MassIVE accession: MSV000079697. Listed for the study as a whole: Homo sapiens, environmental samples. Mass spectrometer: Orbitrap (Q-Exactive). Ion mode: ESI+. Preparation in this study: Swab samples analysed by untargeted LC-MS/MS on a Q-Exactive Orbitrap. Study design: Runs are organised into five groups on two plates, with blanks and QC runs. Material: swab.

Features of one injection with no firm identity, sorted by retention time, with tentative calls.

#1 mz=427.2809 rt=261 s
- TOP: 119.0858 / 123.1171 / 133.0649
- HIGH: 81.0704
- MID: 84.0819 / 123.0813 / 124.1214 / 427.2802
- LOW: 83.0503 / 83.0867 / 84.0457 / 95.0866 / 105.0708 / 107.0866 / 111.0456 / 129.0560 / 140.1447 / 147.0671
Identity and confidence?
Fragments with one fitting formula: 123.0813 C8H11O+, 119.0858 C9H11+, 81.0704 C6H9+. No confident formula. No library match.

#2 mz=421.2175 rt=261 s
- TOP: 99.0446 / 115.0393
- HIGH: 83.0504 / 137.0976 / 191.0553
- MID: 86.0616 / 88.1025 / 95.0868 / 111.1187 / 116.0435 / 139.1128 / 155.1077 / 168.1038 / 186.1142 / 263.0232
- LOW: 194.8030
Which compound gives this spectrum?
Fragments with one fitting formula: 155.1077 C9H15O2+, 139.1128 C9H15O+, 115.0393 C5H7O3+, 99.0446 C5H7O2+. No confident formula. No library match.

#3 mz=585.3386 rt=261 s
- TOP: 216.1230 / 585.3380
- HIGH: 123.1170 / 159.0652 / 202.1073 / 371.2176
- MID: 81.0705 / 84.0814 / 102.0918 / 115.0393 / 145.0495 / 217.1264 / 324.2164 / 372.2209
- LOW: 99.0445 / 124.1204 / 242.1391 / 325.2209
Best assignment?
Ion formula probably C29H49N2O10+. Estimated probability 0.58.
Assigned peaks: 81.0705 C6H9+; 84.0814 C5H10N+; 99.0445 C5H7O2+; 102.0918 C5H12NO+; 115.0393 C5H7O3+; 145.0495 C6H9O4+; 159.0652 C7H11O4+; 202.1073 C9H16NO4+; 216.1230 C10H18NO4+; 242.1391 C12H20NO4+; 324.2164 C18H30NO4+; 371.2176 C18H31N2O6+; 585.3380 C29H49N2O10+ (precursor)

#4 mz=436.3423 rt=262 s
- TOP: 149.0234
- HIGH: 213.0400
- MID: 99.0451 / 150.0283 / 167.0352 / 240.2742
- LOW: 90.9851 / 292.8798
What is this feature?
Composition C26H46NO4+; not identified further. This scan alone may not settle the call. Estimated probability 0.91.
Assigned peaks: 99.0451 C5H7O2+; 149.0234 C8H5O3+; 167.0352 C8H7O4+
Possible structures for C26H42O4 [M+NH4]+ (probability): 16% Dinonyl phthalate, CCCCCCCCCOC(=O)c1ccccc1C(=O)OCCCCCCCCC; 7% 2-octadecoxycarbonylbenzoic acid, CCCCCCCCCCCCCCCCCCOC(=O)c1ccccc1C(=O)O; 5% Octyl decyl phthalate, CCCCCCCCCCOC(=O)c1ccccc1C(=O)OCCCCCCCC; 3% 2-(11-methylheptadecoxycarbonyl)benzoic acid, CCCCCCC(C)CCCCCCCCCCOC(=O)c1ccccc1C(=O)O; 3% Di(2,6-dimethyl-4-heptyl) phthalate, CC(C)CC(CC(C)C)OC(=O)c1ccccc1C(=O)OC(CC(C)C)CC(C)C; 66% something else

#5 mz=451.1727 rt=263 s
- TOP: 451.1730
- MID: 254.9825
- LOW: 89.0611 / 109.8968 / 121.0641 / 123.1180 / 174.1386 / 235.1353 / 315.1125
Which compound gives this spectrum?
Ion formula probably C24H28NaO7+. This scan alone may not settle the call.

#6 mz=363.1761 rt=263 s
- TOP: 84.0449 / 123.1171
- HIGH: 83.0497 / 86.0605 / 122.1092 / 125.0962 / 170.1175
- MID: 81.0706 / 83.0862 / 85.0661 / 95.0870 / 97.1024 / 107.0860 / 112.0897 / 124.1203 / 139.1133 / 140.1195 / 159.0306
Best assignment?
Fragments with one fitting formula: 107.0860 C8H11+, 86.0605 C4H8NO+, 84.0449 C4H6NO+, 83.0862 C6H11+, 83.0497 C5H7O+, 81.0706 C6H9+. Tentative formulas, best first: C15H27N2O8+ (72% of fragment height). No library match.

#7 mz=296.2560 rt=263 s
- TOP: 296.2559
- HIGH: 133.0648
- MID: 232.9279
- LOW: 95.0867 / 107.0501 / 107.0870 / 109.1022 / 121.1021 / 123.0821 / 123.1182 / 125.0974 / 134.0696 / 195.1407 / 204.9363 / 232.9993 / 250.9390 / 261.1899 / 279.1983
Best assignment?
Composition C16H35NNaO2+; not identified further. This ion alone may not settle the call.

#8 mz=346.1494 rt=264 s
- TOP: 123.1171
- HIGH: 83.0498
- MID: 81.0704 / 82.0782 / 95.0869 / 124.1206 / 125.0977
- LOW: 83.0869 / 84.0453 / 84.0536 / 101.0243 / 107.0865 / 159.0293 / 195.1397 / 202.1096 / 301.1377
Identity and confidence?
Ion formula probably C15H24NO8+. The call may need more than this one scan. Estimated probability 0.55.
Assigned peaks: 81.0704 C6H9+; 83.0498 C5H7O+; 101.0243 C4H5O3+; 107.0865 C8H11+

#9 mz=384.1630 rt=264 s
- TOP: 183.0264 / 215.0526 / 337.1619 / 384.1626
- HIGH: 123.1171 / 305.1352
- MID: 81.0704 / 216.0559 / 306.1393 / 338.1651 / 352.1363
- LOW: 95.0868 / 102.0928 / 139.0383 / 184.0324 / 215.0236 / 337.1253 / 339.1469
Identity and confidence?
Ion C16H27NNaO8+, likely [M+Na]+ of C16H27NO8; structure open. Estimated probability 0.73.
Assigned peaks: 81.0704 C6H9+; 183.0264 C6H8NaO5+; 215.0526 C7H12NaO6+; 352.1363 C15H23NNaO7+ (CH4O lost); 384.1626 C16H27NNaO8+ (precursor)

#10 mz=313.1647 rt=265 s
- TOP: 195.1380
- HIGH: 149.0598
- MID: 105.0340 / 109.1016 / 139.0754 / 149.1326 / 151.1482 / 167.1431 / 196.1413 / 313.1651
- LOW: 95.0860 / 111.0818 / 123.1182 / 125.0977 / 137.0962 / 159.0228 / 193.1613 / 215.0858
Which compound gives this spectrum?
Ion C16H25O6+, likely [M+H]+ of C16H24O6; structure open. Estimated probability 0.83.
Assigned peaks: 95.0860 C7H11+; 105.0340 C7H5O+; 109.1016 C8H13+; 137.0962 C9H13O+; 139.0754 C8H11O2+; 149.0598 C9H9O2+; 149.1326 C11H17+; 151.1482 C11H19+; 167.1431 C11H19O+; 195.1380 C12H19O2+; 313.1651 C16H25O6+ (precursor)
Possible structures for C16H24O6 [M+H]+ (probability): 30% 2-[2-[2-(2-methoxyethoxy)ethoxy]ethoxy]ethyl benzoate, COCCOCCOCCOCCOC(=O)c1ccccc1; 70% something else

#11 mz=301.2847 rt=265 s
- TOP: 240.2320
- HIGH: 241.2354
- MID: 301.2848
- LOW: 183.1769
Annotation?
Likely lauramidopropyl dimethylamine oxide, CCCCCCCCCCCC(=O)NCCC[N+](C)(C)[O-] or a close isomer (C17H36N2O2, [M+H]+). Class: Fatty Acyls. Estimated probability 0.76.
Assigned peaks: 240.2320 C15H30NO+ (C2H7NO lost); 301.2848 C17H37N2O2+ (precursor)
Possible structures for C17H36N2O2 [M+H]+ (probability): 76% lauramidopropyl dimethylamine oxide, CCCCCCCCCCCC(=O)NCCC[N+](C)(C)[O-]; 24% something else

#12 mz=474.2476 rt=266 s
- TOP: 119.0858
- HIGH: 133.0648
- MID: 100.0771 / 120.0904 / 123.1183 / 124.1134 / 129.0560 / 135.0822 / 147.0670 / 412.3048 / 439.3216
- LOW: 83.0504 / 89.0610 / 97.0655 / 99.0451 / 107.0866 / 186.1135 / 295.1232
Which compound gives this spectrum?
Fragments with one fitting formula: 147.0670 C7H7N4+, 119.0858 C9H11+. No confident formula. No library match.

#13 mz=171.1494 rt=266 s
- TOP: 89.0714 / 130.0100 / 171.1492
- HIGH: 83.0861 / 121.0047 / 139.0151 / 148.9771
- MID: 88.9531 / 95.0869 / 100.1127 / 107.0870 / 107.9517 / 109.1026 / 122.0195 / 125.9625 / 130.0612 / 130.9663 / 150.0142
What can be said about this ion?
Ion C9H19N2O+, likely [M+H]+ of C9H18N2O; structure open.

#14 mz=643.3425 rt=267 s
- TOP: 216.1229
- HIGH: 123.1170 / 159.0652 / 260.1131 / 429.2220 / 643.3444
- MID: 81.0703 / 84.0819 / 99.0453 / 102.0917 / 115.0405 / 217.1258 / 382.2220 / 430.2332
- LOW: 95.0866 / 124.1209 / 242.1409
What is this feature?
Fragments with one fitting formula: 102.0917 C5H12NO+, 81.0703 C6H9+. No confident formula. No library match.

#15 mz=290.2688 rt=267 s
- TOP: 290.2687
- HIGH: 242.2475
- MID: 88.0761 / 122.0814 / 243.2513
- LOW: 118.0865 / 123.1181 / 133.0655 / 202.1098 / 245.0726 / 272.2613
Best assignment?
Ion C16H36NO3+, likely [M+H]+ of C16H35NO3; structure open. Class: Organonitrogen compounds. Estimated probability 0.80.
Assigned peaks: 88.0761 C4H10NO+; 118.0865 C5H12NO2+; 122.0814 C4H12NO3+; 242.2475 C15H32NO+ (CH4O2 lost); 290.2687 C16H36NO3+ (precursor)
Possible structures for C16H35NO3 [M+H]+ (probability): 46% N,N-bis(2-hydroxyethyl)dodecan-1-amine oxide, CCCCCCCCCCCC[N+]([O-])(CCO)CCO; 54% something else
